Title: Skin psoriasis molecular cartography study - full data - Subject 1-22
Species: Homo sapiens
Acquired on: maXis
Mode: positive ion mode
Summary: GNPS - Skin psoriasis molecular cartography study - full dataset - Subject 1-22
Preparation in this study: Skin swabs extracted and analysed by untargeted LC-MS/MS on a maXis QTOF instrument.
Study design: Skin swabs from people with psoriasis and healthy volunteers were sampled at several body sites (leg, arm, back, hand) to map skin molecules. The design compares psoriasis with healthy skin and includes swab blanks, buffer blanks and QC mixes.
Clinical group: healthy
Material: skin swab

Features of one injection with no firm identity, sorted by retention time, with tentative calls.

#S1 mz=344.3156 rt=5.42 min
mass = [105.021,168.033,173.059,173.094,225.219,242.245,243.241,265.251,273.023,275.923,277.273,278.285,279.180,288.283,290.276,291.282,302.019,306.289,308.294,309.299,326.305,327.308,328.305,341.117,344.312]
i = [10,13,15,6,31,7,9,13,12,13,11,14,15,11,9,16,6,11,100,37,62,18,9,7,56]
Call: Precursor loses H2O to 326.305, 2 H2O to 308.294.

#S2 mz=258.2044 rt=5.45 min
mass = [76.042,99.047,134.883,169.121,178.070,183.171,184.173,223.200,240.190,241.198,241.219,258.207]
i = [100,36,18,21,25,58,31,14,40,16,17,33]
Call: The ion is C14H28NO3+. This scan alone may not settle the call. Much of the strong signal is not assigned to this ion.

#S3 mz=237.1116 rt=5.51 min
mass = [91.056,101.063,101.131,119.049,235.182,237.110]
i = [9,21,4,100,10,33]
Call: The ion is C13H17O4+. This scan alone may not settle the call. (p = 0.95).
Fragment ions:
119.049 C8H7O+
237.110 C13H17O4+ (precursor)
Possible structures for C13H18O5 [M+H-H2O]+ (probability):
0.10 [3-hydroxy-2,2-bis(hydroxymethyl)propyl] 4-methylbenzoate, Cc1ccc(C(=O)OCC(CO)(CO)CO)cc1
0.90 something else

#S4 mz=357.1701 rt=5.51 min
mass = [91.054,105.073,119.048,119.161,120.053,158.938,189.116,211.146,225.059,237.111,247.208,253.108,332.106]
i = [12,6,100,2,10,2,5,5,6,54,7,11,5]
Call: Likely formula C21H24O5 ([M+H]+, ion C21H25O5+). (p = 0.78).
Fragment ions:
91.054 C7H7+
119.048 C8H7O+
211.146 C16H19+
237.111 C13H17O4+
253.108 C13H17O5+

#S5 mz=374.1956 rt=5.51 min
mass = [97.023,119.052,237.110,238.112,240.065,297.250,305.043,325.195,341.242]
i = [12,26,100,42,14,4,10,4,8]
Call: Tentative composition C21H28NO5+. Another ion of the same compound would help confirm this. Much of the strong signal is not assigned to this ion.

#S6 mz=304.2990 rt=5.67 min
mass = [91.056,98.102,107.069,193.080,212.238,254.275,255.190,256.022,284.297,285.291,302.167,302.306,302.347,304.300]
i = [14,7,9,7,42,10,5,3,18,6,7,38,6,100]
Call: The ion is C21H38N+. This scan alone may not settle the call.

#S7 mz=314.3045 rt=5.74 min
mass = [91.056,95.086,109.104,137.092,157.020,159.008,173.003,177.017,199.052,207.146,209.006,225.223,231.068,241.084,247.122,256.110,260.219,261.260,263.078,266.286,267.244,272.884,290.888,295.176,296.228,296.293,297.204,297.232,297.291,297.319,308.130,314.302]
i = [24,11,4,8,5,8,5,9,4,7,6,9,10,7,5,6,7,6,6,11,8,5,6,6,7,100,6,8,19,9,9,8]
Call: Likely formula C19H39NO2 ([M+H]+, ion C19H40NO2+). (p = 0.84).
Fragment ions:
95.086 C7H11+
266.286 C18H36N+ loss of CH4O2
296.293 C19H38NO+ loss of H2O
314.302 C19H40NO2+ (precursor)

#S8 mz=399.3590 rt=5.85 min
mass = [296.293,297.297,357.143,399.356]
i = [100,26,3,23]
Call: [M+H]+ of C23H46N2O3; probably pendecamaine, CCCCCCCCCCCCCCCC(=O)NCCC[N+](C)(C)CC(=O)[O-] or a near isomer. This scan alone may not settle the call. (p = 0.76).
Fragment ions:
296.293 C19H38NO+
399.356 C23H47N2O3+ (precursor)
Possible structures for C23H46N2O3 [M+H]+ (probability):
0.76 pendecamaine, CCCCCCCCCCCCCCCC(=O)NCCC[N+](C)(C)CC(=O)[O-]
0.24 something else
